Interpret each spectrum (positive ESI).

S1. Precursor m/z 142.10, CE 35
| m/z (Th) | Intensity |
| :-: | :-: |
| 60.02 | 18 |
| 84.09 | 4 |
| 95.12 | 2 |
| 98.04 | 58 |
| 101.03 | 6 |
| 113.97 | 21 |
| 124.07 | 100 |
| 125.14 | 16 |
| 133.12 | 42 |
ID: Best ion formula, uncertain: C6H12N3O+. A better scan would help confirm this. Retention 14.7 min.

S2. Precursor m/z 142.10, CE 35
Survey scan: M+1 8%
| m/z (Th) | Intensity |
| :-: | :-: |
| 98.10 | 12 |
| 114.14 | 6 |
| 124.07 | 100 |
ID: The ion is C6H12N3O+. A better scan would help confirm this. Retention 15.1 min.

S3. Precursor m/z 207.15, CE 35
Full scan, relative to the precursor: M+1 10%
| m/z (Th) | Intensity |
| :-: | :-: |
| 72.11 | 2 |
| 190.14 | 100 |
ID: The ion is C12H19N2O+. A better scan would help confirm this. Retention 16.6 min.

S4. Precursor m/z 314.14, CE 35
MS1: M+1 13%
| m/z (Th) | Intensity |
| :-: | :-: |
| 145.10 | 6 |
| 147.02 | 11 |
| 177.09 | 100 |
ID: Best ion formula, uncertain: C18H20NO4+. A better scan would help confirm this. Confidence 0.84. Retention 25.4 min.

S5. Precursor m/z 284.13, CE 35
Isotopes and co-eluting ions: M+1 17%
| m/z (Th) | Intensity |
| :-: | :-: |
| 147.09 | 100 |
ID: Best ion formula, uncertain: C17H18NO3+. A better scan would help confirm this. Retention 25.1 min.

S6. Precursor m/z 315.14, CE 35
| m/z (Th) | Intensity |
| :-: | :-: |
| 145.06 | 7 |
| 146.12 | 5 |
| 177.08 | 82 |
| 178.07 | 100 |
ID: Best ion formula, uncertain: C18H20NO4+. What was isolated is the M+1 isotope of that ion. Confidence 0.84. Retention 25.5 min.

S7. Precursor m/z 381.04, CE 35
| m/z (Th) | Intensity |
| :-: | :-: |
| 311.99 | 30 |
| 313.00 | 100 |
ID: Reads as inorganic or metal-containing ion. A better scan would help confirm this. Confidence 0.78. Retention 25.9 min.

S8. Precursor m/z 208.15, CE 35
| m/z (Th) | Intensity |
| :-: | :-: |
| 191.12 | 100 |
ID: The ion is C12H19N2O+. What was isolated is the M+1 isotope of that ion. Retention 16.6 min.

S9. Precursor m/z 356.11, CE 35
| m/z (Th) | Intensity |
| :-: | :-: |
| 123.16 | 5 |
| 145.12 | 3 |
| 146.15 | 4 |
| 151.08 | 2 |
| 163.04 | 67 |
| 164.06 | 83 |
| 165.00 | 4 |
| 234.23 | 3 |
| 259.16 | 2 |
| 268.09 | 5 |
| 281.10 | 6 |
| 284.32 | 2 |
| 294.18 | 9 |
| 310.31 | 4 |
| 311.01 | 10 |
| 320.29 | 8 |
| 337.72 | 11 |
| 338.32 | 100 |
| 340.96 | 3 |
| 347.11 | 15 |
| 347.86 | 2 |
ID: Best ion formula, uncertain: C16H19O9+. What was isolated is the M+1 isotope of that ion. Confidence 0.68. Retention 17.9 min.

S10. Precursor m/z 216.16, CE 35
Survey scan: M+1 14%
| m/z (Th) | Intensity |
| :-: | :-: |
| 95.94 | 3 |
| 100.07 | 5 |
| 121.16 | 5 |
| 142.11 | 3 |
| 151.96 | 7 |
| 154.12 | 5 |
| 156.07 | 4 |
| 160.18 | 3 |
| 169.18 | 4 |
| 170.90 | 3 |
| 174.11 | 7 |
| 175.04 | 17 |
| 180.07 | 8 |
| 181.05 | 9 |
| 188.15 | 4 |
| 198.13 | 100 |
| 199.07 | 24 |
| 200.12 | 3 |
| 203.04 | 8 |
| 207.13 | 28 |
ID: Best ion formula, uncertain: C11H22NO3+. A better scan would help confirm this. Retention 24.7 min.

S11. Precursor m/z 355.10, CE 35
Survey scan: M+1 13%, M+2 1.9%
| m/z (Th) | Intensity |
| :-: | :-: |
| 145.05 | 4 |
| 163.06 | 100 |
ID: [M+H]+ of C16H18O9; probably Chlorogenic Acid, O=C(C=Cc1ccc(O)c(O)c1)OC1CC(O)(C(=O)O)CC(O)C1O or a near isomer. A better scan would help confirm this. Confidence 0.81. Retention 17.9 min.
Chance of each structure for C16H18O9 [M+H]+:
- Chlorogenic Acid, O=C(C=Cc1ccc(O)c(O)c1)OC1CC(O)(C(=O)O)CC(O)C1O 0.43
- Cryptochlorogenic acid, O=C(C=Cc1ccc(O)c(O)c1)OC1C(O)CC(O)(C(=O)O)CC1O 0.10
- 1-Caffeoylquinic acid, O=C(C=Cc1ccc(O)c(O)c1)OC1(C(=O)O)CC(O)C(O)C(O)C1 0.08
- O=C(C=Cc1ccc(O)c(O)c1)OC1CC(O)C(C(=O)O)C(O)C1O 0.03
- O=C(C=Cc1ccc(O)c(O)c1)OC(=O)C1(O)CC(O)C(O)C(O)C1 0.03
- not listed 0.33

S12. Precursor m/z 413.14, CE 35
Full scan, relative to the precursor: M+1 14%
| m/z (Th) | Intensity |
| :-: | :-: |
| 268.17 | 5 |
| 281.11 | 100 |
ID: [M+H]+ of C15H20N6O8; best candidate, uncertain: N6-Threonylcarbamoyladenosine, CC(O)C(NC(=O)Nc1ncnc2c1ncn2C1OC(CO)C(O)C1O)C(=O)O. A better scan would help confirm this. Confidence 0.55. Retention 15.8 min.
Chance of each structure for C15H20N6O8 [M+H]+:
- N6-Threonylcarbamoyladenosine, CC(O)C(NC(=O)Nc1ncnc2c1ncn2C1OC(CO)C(O)C1O)C(=O)O 0.55
- not listed 0.45

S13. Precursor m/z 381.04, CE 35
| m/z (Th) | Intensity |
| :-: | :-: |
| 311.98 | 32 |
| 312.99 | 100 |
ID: Reads as inorganic or metal-containing ion. A better scan would help confirm this. Confidence 0.78. Retention 24.6 min.

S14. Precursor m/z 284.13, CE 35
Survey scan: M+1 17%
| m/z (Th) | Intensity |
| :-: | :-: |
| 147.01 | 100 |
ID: Reads as siloxane background ion. A better scan would help confirm this. Confidence 0.93. Retention 25.7 min.

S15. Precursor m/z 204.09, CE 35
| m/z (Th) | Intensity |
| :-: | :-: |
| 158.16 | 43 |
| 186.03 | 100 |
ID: Best ion formula, uncertain: C8H14NO5+. A better scan would help confirm this. Retention 16.8 min.

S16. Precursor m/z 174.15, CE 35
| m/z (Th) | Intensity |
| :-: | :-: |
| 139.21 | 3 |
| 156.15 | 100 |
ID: Best ion formula, uncertain: C9H20NO2+. A better scan would help confirm this. Retention 17.1 min.

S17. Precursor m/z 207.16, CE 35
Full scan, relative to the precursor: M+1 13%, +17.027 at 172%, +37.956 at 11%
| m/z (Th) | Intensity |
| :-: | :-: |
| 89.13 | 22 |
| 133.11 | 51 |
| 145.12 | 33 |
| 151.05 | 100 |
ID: Best ion formula, uncertain: C10H23O4+. A better scan would help confirm this. Retention 25.1 min.

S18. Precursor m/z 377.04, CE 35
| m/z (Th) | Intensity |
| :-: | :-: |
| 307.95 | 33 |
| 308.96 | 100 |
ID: Reads as inorganic or metal-containing ion. A better scan would help confirm this. Confidence 0.78. The spectrum may be mixed. Retention 24.4 min.

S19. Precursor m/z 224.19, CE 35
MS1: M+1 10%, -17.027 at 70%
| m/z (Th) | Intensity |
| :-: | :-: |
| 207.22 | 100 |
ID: Best ion formula, uncertain: C10H26NO4+. Another ion of the same compound would help confirm this. Retention 25.0 min.

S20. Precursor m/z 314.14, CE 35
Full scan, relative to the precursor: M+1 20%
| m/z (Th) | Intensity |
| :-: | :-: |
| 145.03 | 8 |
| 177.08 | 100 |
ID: Best ion formula, uncertain: C18H20NO4+. Confidence 0.86. Retention 25.5 min.

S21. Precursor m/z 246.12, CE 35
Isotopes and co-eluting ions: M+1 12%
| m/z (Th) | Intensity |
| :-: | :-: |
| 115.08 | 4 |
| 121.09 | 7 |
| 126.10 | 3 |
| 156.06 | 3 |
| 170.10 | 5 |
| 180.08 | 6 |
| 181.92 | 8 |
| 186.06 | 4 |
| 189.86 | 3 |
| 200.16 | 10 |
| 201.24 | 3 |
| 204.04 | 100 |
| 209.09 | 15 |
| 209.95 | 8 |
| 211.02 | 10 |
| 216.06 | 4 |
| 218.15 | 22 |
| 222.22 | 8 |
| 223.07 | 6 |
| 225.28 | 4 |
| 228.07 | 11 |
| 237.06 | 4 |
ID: Best ion formula, uncertain: C13H16N3O2+. A better scan would help confirm this. Retention 16.5 min.

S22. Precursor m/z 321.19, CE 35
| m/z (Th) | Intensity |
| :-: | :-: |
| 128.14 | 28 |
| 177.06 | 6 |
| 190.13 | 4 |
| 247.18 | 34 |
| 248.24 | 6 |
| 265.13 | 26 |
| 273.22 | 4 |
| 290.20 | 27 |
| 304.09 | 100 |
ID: Best ion formula, uncertain: C16H25N4O3+. Retention 17.5 min.

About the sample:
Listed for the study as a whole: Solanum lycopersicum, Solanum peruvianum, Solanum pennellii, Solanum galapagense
MS platform: LTQ-FT (Thermo Fisher Scientific)
Sample: cultivar: LA3858; organism: Solanum peruvianum; tissue: fruit
Data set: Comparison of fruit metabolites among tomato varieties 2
